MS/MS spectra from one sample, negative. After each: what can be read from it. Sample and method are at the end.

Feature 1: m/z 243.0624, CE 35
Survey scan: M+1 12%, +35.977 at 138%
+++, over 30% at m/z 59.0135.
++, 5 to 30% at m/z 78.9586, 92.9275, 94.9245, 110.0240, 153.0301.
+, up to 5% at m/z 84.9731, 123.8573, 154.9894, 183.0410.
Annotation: C9H11N2O6-; most likely C9H12N2O6 as [M-H]-. No structure assigned. This scan alone may not settle the call. Confidence 0.74. Retention time: 271 s.
Peak formulas, by exact mass: 153.0301: C6H5N2O3- (C3H6O3 lost); 110.0240: C5H4NO2-; 59.0135: C2H3O2-

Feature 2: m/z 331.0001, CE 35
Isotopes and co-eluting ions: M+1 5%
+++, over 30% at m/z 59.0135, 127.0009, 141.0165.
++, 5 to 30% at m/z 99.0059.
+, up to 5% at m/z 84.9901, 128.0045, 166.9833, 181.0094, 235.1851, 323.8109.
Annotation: Ranked ion formulas (unconfirmed): C12H6F3N2O4S-, score 0.24. Retention time: 440 s.

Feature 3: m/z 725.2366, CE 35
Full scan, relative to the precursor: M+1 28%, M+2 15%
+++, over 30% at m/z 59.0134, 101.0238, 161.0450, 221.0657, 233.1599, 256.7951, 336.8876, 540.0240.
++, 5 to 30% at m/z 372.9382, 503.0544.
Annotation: Tentative composition C26H45O23-. Confidence 0.71. Retention time: 419 s.
Peak formulas, by exact mass: 221.0657: C8H13O7-; 161.0450: C6H9O5-; 101.0238: C4H5O3-; 59.0134: C2H3O2-

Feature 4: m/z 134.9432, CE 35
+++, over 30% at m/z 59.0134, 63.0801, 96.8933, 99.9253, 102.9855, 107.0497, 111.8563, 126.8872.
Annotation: Reads as inorganic or metal-containing ion. Confidence 0.65. The spectrum may be mixed. Retention time: 1286 s.

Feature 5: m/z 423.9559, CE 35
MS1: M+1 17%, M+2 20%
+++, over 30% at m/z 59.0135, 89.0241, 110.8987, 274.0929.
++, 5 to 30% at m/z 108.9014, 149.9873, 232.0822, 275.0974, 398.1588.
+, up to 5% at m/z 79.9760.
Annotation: Unassigned. Retention time: 173 s.

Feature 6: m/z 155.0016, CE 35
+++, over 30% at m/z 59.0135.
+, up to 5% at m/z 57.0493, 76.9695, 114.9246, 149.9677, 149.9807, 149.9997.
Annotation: Ranked ion formulas (unconfirmed): C3H7O5S-, score 0.56. The first would be C3H8O5S as [M-H]-. Retention time: 95 s.

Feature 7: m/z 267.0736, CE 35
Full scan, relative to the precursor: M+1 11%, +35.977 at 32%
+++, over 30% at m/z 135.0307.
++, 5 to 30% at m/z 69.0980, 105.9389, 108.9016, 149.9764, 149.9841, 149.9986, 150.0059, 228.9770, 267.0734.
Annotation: C10H11N4O5-; most likely C10H12N4O5 as [M-H]-. No structure assigned. Confidence 0.82. Retention time: 306 s.
Peak formulas, by exact mass: 267.0734: C10H11N4O5- precursor; 135.0307: C5H3N4O-
Possible structures for C10H12N4O5 [M-H]- (probability): Inosine, O=c1nc[nH]c2c1ncn2C1OC(CO)C(O)C1O 0.45; Allopurinol riboside, OCC1OC(n2ncc3c(O)ncnc32)C(O)C1O 0.08; 2-(6-hydroxypurin-9-yl)oxane-3,4,5-triol, Oc1ncnc2c1ncn2C1OCC(O)C(O)C1O 0.03; none of these 0.44

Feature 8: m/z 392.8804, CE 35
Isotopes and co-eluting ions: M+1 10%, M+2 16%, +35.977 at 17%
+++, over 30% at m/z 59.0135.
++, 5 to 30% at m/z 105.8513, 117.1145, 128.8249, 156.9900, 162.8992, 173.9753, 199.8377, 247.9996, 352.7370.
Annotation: Not annotated. Retention time: 982 s.

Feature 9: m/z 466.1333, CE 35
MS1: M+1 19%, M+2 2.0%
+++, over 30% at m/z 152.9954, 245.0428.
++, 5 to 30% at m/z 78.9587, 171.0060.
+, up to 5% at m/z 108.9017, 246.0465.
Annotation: Ranked ion formulas (unconfirmed): C14H29NO14P-, score 0.70. If C14H29NO14P-: assigned ions: 245.0428 C6H14O8P-, 171.0060 C3H8O6P-, 152.9954 C3H6O5P-, 78.9587 O3P-. Retention time: 307 s.

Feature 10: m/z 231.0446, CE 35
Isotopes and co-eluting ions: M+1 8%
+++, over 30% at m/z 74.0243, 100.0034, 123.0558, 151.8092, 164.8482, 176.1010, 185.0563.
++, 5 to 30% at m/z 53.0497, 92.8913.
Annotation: C8H11N2O4S-; most likely C8H12N2O4S as [M-H]-. No structure assigned. Likely class: Carboxylic acids and derivatives. This scan alone may not settle the call. Confidence 0.91. Retention time: 168 s.
Peak formulas, by exact mass: 185.0563: C7H9N2O4- (CH2S lost); 123.0558: C6H7N2O-; 100.0034: C3H2NO3-; 74.0243: C2H4NO2-

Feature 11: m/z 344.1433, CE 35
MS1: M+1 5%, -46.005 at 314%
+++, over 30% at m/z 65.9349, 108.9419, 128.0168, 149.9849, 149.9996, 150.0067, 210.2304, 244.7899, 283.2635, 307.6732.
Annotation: The ion is C16H23O8-. The selected precursor is its M+1 isotope peak. Retention time: 84 s.

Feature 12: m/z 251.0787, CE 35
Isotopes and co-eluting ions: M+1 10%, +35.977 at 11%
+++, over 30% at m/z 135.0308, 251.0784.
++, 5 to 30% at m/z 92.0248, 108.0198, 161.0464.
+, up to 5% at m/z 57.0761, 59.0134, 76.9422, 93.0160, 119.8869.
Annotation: [M-H]- of C10H12N4O4, probably Deoxyinosine, O=c1[nH]cnc2c1ncn2C1CC(O)C(CO)O1. Confidence 0.77. Retention time: 172 s.
Peak formulas, by exact mass: 251.0784: C10H11N4O4- precursor; 161.0464: C7H5N4O- (C3H6O3 lost); 135.0308: C5H3N4O-; 108.0198: C4H2N3O-; 92.0248: C4H2N3-
Possible structures for C10H12N4O4 [M-H]- (probability): Deoxyinosine, O=c1[nH]cnc2c1ncn2C1CC(O)C(CO)O1 0.77; none of these 0.23

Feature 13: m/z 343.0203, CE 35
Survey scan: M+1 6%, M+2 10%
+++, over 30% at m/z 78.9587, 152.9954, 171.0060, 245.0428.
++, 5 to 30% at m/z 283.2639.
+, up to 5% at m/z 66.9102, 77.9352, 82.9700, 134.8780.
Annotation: Ranked ion formulas (unconfirmed): C6H17O12P2-, score 0.89. If C6H17O12P2-: assigned ions: 245.0428 C6H14O8P-, 171.0060 C3H8O6P-, 152.9954 C3H6O5P-, 78.9587 O3P-. Losses from the precursor: H3PO4 to 245.0428. Retention time: 309 s.

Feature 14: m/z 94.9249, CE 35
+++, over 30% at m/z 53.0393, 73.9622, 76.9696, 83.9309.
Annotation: Reads as inorganic or metal-containing ion. Confidence 0.65. Retention time: 194 s.

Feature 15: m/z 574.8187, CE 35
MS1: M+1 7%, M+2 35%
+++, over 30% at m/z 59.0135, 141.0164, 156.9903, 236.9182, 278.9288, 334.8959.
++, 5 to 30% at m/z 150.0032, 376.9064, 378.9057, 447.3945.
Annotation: Unknown. Retention time: 432 s.

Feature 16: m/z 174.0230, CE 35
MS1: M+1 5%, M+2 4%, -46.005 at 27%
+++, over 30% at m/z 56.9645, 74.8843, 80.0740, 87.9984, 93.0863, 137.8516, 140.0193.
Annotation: Tentative composition C6H8NO3S-. This ion alone may not settle the call. Some main peaks are unassigned, so the spectrum may be mixed. Retention time: 93 s.

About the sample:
Source: Vibrio cholerae
Instrument: Thermo Fusion Orbitrap
Study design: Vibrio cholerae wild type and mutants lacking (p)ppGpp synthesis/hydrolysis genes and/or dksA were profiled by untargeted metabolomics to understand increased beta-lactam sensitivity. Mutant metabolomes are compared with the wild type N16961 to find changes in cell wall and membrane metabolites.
Method: hilic neg
Material: bacterial cells
Strain: N16961 background
This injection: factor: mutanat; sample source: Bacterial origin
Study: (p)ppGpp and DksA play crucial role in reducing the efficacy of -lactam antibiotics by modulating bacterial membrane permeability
